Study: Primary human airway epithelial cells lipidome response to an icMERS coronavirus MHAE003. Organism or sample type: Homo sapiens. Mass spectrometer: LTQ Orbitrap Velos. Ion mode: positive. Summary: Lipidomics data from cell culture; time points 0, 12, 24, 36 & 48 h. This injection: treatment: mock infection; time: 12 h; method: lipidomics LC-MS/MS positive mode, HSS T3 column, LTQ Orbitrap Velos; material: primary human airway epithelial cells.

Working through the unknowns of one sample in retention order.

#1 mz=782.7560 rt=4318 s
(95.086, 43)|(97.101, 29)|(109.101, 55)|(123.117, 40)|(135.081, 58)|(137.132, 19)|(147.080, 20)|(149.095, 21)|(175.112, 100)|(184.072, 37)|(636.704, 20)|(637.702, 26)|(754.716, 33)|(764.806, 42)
Mass differences fit C6H10O4 to 636.704. By mass alone: 123.117 C9H15+, 109.101 C8H13+, 97.101 C7H13+, 95.086 C7H11+. Formula: undetermined. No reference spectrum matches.

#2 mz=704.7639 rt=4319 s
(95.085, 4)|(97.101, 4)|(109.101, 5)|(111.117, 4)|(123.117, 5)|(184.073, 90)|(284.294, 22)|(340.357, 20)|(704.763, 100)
By mass alone: 123.117 C9H15+, 109.101 C8H13+. Formula: undetermined. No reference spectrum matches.

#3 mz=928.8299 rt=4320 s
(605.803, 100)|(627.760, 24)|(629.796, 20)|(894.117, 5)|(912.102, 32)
Tentative composition C59H110NO6+.

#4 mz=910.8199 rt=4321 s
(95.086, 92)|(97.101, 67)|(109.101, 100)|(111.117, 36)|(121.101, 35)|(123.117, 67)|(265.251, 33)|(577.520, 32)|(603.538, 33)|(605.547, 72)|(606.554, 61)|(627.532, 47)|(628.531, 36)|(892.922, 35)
Tentative composition C59H108NO5+. The call may need more than this one scan.
Peaks:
- m/z 95.086 C7H11+
- m/z 97.101 C7H13+
- m/z 109.101 C8H13+
- m/z 111.117 C8H15+
- m/z 121.101 C9H13+
- m/z 123.117 C9H15+
- m/z 265.251 C18H33O+
- m/z 577.520 C37H69O4+
- m/z 603.538 C39H71O4+
- m/z 605.547 C39H73O4+
- m/z 627.532 C41H71O4+
- m/z 628.531 C40H70NO4+

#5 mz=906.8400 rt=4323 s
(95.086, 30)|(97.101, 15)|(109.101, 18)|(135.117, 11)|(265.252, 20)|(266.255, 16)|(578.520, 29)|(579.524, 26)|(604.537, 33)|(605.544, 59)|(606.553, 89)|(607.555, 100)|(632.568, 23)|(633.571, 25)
Tentative composition C57H112NO6+. This scan alone may not settle the call.

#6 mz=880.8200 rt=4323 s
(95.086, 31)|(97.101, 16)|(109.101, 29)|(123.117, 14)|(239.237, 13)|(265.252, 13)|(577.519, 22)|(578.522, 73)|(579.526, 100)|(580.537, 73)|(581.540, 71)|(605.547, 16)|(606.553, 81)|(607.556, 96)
By mass alone: 123.117 C9H15+, 109.101 C8H13+, 97.101 C7H13+, 95.086 C7H11+. Formula: undetermined. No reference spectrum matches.

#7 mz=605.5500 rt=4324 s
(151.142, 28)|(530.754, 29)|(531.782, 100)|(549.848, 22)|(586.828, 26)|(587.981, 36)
The ion is C39H73O4+. This scan alone may not settle the call.

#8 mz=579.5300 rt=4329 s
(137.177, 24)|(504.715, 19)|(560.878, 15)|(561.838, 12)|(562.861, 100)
Likely inorganic or metal-containing ion.

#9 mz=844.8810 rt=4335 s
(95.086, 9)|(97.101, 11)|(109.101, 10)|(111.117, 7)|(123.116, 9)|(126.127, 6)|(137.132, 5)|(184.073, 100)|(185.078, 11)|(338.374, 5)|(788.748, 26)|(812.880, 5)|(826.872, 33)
Mass differences fit H2O to 826.872. By mass alone: 126.127 C8H16N+, 123.116 C9H15+, 111.117 C8H15+, 109.101 C8H13+, 97.101 C7H13+, 95.086 C7H11+. Formula: undetermined. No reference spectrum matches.

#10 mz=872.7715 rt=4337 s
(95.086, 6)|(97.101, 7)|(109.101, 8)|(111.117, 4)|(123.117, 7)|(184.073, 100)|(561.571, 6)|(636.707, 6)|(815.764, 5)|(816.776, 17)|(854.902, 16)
By mass alone: 123.117 C9H15+, 109.101 C8H13+, 97.101 C7H13+, 95.086 C7H11+. Formula: undetermined. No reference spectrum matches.

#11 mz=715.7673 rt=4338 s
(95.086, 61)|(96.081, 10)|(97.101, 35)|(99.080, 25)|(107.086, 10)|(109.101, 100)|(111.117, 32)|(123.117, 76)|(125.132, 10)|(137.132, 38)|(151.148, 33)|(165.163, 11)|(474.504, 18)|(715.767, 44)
By mass alone: 151.148 C11H19+, 137.132 C10H17+, 125.132 C9H17+, 123.117 C9H15+, 111.117 C8H15+, 109.101 C8H13+, 107.086 C8H11+, 97.101 C7H13+, 96.081 C6H10N+, 95.086 C7H11+. Formula: undetermined. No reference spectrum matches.

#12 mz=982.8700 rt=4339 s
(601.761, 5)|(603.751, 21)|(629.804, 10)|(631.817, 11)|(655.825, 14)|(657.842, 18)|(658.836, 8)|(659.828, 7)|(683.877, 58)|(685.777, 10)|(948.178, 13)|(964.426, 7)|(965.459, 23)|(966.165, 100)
The ion is C63H116NO6+. This scan alone may not settle the call.

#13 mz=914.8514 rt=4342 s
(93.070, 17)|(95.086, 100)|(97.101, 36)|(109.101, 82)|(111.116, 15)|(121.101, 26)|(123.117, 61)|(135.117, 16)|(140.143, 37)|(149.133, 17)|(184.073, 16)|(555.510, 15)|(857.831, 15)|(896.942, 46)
Tentative composition C59H112NO5+.
Peaks:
- m/z 93.070 C7H9+
- m/z 95.086 C7H11+
- m/z 97.101 C7H13+
- m/z 109.101 C8H13+
- m/z 111.116 C8H15+
- m/z 121.101 C9H13+
- m/z 123.117 C9H15+
- m/z 135.117 C10H15+
- m/z 140.143 C9H18N+
- m/z 149.133 C11H17+
- m/z 184.073 C9H12O4+•
- m/z 555.510 C38H67O2+
- m/z 857.831 C57H109O4+

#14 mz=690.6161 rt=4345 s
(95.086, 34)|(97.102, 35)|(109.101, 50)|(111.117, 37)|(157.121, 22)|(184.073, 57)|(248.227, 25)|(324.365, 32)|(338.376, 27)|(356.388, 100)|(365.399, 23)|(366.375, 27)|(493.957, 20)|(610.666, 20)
By mass alone: 111.117 C8H15+, 109.101 C8H13+, 97.102 C7H13+, 95.086 C7H11+. Formula: undetermined. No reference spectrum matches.

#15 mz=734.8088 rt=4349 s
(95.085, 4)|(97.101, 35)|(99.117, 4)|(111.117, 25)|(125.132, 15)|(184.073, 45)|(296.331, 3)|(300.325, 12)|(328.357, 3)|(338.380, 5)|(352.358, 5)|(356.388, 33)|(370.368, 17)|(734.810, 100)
By mass alone: 125.132 C9H17+, 111.117 C8H15+, 99.117 C7H15+, 97.101 C7H13+, 95.085 C7H11+. Formula: undetermined. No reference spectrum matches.

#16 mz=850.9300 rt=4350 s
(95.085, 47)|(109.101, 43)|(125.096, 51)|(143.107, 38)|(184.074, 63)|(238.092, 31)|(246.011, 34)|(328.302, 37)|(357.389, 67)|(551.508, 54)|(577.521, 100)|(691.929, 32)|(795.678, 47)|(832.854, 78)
By mass alone: 109.101 C8H13+, 95.085 C7H11+. Formula: undetermined. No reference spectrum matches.

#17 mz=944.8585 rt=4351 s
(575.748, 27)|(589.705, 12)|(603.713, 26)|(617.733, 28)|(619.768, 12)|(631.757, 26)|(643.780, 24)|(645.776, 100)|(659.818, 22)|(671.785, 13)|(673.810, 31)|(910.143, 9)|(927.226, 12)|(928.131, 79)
Tentative composition C60H114NO6+. This scan alone may not settle the call.

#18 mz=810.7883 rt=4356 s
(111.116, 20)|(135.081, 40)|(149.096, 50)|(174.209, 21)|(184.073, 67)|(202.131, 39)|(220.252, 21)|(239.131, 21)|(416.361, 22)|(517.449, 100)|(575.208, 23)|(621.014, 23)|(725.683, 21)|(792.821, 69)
By mass alone: 135.081 C9H11O+, 111.116 C8H15+. Formula: undetermined. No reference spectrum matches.

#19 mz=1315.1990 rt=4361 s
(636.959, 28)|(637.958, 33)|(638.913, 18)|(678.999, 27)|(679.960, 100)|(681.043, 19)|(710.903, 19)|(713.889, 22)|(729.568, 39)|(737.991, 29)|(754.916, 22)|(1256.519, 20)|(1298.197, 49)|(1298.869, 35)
Tentative composition C90H156NO4+. This ion alone may not settle the call. Much of the strong signal is not assigned to this ion.

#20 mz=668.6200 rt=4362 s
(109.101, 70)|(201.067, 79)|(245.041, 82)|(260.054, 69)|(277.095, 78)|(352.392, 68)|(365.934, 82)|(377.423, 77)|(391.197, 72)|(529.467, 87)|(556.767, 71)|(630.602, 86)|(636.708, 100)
Tentative composition C41H82NO5+. This scan alone may not settle the call.

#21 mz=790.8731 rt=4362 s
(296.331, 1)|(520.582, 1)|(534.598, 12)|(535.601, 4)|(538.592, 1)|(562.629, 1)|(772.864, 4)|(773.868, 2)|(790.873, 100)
Tentatively N,N-dioctadecyloctadecan-1-amine oxide, CCCCCCCCCCCCCCCCCC[N+]([O-])(CCCCCCCCCCCCCCCCCC)CCCCCCCCCCCCCCCCCC or a related isomer (C54H111NO, [M+H]+).
Peaks:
- m/z 296.331 C20H42N+
- m/z 520.582 C36H74N+
- m/z 534.598 C37H76N+
- m/z 538.592 C36H76NO+
- m/z 562.629 C39H80N+
- m/z 772.864 C54H110N+
- m/z 790.873 C54H112NO+ precursor
Candidates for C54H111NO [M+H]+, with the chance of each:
- N,N-dioctadecyloctadecan-1-amine oxide, CCCCCCCCCCCCCCCCCC[N+]([O-])(CCCCCCCCCCCCCCCCCC)CCCCCCCCCCCCCCCCCC 0.60
- none of these 0.40

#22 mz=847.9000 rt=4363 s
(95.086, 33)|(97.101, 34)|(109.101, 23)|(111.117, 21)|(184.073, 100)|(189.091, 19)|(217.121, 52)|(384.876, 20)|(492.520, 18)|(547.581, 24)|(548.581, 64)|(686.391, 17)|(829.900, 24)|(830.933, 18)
By mass alone: 111.117 C8H15+, 109.101 C8H13+, 97.101 C7H13+, 95.086 C7H11+. Formula: undetermined. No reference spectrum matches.

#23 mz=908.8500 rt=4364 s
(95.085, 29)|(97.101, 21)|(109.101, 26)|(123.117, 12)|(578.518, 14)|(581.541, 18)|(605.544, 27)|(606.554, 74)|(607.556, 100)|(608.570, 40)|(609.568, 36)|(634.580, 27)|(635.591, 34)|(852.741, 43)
By mass alone: 123.117 C9H15+, 109.101 C8H13+, 97.101 C7H13+, 95.085 C7H11+. Formula: undetermined. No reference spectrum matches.

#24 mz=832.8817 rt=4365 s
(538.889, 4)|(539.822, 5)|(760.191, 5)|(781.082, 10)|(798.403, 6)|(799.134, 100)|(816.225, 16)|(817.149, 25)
Tentative composition C56H114NO2+. This scan alone may not settle the call. Much of the strong signal is not assigned to this ion.

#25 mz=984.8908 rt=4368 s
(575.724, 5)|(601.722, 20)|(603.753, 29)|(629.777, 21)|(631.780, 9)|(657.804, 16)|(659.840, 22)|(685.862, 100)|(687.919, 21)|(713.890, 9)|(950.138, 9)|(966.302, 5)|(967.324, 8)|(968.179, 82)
Tentative composition C63H118NO6+.

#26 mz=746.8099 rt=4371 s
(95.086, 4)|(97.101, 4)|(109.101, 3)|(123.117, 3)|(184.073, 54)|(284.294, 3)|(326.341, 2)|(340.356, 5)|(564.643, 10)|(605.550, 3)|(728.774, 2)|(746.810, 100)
By mass alone: 123.117 C9H15+, 109.101 C8H13+, 97.101 C7H13+, 95.086 C7H11+. Formula: undetermined. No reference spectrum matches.

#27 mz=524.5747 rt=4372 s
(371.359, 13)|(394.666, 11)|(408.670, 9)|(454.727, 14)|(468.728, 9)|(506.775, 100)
Tentative composition C35H74NO+.

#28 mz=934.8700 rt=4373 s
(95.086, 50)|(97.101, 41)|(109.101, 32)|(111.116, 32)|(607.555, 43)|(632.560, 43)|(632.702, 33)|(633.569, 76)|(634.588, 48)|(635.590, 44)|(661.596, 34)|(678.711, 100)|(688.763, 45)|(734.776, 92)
Tentative composition C59H114NO6+. What was isolated is the M+2 isotope of that ion.

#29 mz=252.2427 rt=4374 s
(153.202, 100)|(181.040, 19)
The ion is C15H30N3+. This scan alone may not settle the call. Much of the strong signal is not assigned to this ion.
